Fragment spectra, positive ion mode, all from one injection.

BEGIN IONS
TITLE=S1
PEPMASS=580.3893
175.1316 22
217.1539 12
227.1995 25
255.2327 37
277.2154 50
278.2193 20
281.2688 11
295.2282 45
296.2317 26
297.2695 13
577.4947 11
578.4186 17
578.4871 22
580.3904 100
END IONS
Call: Unassigned. tR 547 s.

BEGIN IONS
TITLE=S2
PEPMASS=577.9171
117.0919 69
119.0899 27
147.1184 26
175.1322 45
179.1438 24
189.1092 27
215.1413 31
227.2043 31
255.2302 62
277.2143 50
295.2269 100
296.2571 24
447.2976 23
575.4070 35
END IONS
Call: No annotation. tR 548 s.

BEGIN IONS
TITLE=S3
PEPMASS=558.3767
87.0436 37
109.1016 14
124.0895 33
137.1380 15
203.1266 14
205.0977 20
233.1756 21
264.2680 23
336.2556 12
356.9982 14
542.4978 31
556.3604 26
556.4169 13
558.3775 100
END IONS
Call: Small ions: 109.1016 C8H13+, 87.0436 C4H7O2+. tR 550 s.

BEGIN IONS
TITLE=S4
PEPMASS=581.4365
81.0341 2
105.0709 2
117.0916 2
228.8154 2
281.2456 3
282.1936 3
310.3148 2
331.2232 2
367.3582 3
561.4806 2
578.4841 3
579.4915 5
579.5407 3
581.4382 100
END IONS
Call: Tentative composition C32H62NaO7+. Another ion of the same compound would help confirm this. tR 551 s.

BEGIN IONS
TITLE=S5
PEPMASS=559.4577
87.0449 5 C4H7O2+
124.0853 3
199.1709 4
227.2010 100 C14H27O2+
228.2038 7
END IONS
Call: Ion formula C32H63O7+; adduct and structure open. A better scan would help confirm this. tR 552 s.

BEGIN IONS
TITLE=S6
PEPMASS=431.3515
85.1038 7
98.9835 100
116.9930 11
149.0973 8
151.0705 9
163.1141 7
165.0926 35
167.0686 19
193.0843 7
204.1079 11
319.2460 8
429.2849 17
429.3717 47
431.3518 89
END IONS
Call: Tentative composition C28H47O3+. A better scan would help confirm this. Some main peaks are unassigned, so the spectrum may be mixed. tR 554 s.

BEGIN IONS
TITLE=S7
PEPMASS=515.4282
171.1412 7
174.1401 13 C13H18+•
183.1604 9
190.9028 7
203.1256 9
210.7633 7
227.2002 100 C14H27O2+
228.2016 20
255.2234 17
256.2342 11
340.2999 8
512.3748 11
513.0793 9
513.3404 9
END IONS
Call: Tentative composition C30H59O6+. A better scan would help confirm this. tR 557 s.
Possible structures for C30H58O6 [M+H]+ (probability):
  2-[2-(2-dodecanoyloxyethoxy)ethoxy]ethyl dodecanoate, CCCCCCCCCCCC(=O)OCCOCCOCCOC(=O)CCCCCCCCCCC 0.11
  not listed 0.89

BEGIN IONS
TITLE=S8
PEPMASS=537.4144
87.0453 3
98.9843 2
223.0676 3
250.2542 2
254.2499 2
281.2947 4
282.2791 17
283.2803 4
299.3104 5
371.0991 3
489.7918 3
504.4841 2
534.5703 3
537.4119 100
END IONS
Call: Tentative composition C30H58NaO6+. Another ion of the same compound would help confirm this. tR 558 s.

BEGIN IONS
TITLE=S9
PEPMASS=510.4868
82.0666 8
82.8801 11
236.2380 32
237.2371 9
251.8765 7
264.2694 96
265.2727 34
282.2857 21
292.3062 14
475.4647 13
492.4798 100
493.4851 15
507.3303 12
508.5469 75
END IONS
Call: Ion formula C32H64NO3+; adduct and structure open. tR 558 s.

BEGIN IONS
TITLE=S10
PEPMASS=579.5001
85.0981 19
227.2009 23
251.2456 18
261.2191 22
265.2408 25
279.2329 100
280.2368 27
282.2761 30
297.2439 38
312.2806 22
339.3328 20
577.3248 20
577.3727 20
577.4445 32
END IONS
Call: Tentative composition C36H67O5+. A better scan would help confirm this. Some main peaks are unassigned, so the spectrum may be mixed. tR 559 s.

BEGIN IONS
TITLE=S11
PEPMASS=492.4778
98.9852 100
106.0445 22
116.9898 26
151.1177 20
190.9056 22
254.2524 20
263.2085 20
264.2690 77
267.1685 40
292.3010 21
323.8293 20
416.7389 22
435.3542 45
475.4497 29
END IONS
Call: Tentative composition C32H62NO2+. Some main peaks are unassigned, so the spectrum may be mixed. tR 560 s.

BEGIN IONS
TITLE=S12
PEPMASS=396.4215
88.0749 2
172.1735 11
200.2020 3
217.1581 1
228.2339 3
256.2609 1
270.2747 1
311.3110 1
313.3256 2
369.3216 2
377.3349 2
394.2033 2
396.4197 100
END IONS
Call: Tentative composition C26H54NO+. A better scan would help confirm this. tR 563 s.

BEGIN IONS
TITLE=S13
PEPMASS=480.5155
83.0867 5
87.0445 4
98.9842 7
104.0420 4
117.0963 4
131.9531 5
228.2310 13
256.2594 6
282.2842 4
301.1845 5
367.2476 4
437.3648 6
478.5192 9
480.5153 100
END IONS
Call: Tentative composition C32H66NO+. A better scan would help confirm this. tR 565 s.

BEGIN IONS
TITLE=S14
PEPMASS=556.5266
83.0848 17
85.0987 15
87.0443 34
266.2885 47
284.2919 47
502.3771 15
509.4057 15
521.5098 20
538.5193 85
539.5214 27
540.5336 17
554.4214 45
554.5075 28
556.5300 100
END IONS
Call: Ion formula C34H70NO4+; adduct and structure open. A better scan would help confirm this. tR 566 s.

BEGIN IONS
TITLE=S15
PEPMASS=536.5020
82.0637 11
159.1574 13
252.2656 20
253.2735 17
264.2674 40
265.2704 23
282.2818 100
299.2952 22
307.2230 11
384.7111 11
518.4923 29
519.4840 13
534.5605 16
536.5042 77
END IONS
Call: Ion formula C34H66NO3+; adduct and structure open. tR 572 s.

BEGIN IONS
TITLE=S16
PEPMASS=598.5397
87.0439 8 C4H7O2+
97.1024 7
121.1009 6 C9H13+
141.1286 12
214.9797 5
223.0590 5
253.2485 4
299.2575 100 C18H35O3+
300.2643 21
301.2686 5
321.2387 11
594.9156 6
595.4049 7
596.4052 6
END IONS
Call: C36H72NO5+; most likely C36H68O5 as [M+NH4]+. No structure assigned. tR 572 s.

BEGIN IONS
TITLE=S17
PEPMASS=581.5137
133.1005 3
141.1273 6 C9H17O+
149.1327 4 C11H17+
245.2239 4
247.2430 5 C18H31+
253.2481 4
265.2526 23 C18H33O+
281.2469 10 C18H33O2+
283.2626 60 C18H35O2+
284.2679 9
299.2571 100 C18H35O3+
300.2618 17
547.5095 6
564.5433 4
END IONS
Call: Tentative composition C36H69O5+. tR 572 s.

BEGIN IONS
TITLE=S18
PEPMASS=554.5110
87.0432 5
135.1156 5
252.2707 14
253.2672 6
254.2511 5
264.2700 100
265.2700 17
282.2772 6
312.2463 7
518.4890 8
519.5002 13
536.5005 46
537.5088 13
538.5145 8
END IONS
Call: Ion formula C34H68NO4+; adduct and structure open. A better scan would help confirm this. tR 573 s.

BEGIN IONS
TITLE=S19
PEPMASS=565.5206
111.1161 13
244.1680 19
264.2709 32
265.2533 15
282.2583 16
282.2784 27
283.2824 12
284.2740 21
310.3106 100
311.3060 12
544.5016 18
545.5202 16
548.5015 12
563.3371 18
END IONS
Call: Ion formula C36H69O4+; adduct and structure open. A better scan would help confirm this. Some main peaks are unassigned, so the spectrum may be mixed. tR 574 s.

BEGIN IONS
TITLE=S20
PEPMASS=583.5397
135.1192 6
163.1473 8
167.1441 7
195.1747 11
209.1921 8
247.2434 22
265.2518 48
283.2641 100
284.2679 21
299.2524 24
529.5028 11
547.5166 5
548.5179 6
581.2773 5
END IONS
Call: Small ions: 163.1473 C12H19+. Ranked ion formulas (unconfirmed): C35H71N2O4+ (score 0.30, explains 51%). tR 576 s.

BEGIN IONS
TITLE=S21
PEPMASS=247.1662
124.0869 100 C6H10N3+ (C6H9N3 lost)
148.0876 12
189.1132 5 C10H13N4+ (C2H6N2 lost)
206.1371 27
END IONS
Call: Tentative composition C12H19N6+. A better scan would help confirm this. tR 577 s.

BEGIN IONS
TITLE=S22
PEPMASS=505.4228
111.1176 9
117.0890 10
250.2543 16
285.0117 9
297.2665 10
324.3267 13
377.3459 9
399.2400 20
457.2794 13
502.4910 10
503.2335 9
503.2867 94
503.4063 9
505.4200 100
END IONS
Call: Ion formula C30H58NaO4+; adduct and structure open. Another ion of the same compound would help confirm this. Some main peaks are unassigned, so the spectrum may be mixed. tR 578 s.

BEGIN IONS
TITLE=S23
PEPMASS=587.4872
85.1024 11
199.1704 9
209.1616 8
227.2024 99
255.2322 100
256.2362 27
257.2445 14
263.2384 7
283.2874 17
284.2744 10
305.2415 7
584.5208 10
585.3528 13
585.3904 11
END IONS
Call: Tentative composition C34H67O7+. tR 580 s.

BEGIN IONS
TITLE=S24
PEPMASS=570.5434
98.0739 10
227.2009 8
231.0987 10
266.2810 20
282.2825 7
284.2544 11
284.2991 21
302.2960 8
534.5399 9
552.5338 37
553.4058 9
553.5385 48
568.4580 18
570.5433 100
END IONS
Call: Ion formula C35H72NO4+; adduct and structure open. A better scan would help confirm this. tR 581 s.

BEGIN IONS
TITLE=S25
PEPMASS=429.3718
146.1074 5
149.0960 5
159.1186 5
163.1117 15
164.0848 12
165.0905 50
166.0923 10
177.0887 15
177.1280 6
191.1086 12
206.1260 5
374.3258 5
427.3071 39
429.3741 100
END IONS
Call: Ion formula C29H49O2+; adduct and structure open. tR 582 s.

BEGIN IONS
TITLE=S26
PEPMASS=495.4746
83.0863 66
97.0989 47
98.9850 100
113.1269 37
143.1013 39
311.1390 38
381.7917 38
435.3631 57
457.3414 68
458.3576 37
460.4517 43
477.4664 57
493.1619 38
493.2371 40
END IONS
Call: Tentative composition C32H63O3+. A better scan would help confirm this. tR 585 s.

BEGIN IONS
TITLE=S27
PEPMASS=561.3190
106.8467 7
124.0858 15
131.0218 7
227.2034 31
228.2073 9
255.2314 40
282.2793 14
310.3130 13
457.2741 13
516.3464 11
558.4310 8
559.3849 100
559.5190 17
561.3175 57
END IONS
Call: Small ions: 124.0858 C6H10N3+. tR 585 s.

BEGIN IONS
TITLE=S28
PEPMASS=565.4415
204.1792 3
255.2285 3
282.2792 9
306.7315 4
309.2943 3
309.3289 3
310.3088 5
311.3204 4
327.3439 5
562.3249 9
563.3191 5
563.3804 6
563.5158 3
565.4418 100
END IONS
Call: Tentative composition C32H62NaO6+. Another ion of the same compound would help confirm this. tR 587 s.

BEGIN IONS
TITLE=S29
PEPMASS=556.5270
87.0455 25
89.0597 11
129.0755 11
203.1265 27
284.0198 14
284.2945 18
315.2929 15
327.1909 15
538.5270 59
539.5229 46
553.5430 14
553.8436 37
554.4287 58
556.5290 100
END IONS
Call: Ion formula C34H70NO4+; adduct and structure open. A better scan would help confirm this. tR 587 s.

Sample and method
Organism or sample type: Homo sapiens
Mass spectrometer: maXis impact HD
Method: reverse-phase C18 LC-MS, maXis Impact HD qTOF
Extract: 90% ethanol-water
Material: stool (fecal swab)
Project: American Gut Phase 1 - Metabolomics
Repository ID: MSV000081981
